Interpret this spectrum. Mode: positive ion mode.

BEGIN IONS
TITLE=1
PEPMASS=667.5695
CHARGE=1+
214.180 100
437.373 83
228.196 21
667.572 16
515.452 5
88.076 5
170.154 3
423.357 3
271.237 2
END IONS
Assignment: Low-mass fragments fit 88.076 C4H10NO+. Formula candidates: C38H75N4O5+ (90% of fragment height). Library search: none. Elutes at 346 s.

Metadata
Organism or sample type: Ovis aries
Acquired on: Q Exactive
Study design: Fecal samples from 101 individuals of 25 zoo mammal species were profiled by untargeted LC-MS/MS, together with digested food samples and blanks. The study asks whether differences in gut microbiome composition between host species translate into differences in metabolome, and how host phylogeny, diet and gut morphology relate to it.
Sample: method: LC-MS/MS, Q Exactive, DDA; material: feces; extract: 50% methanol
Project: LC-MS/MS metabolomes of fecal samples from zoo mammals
Tags: Feces
MassIVE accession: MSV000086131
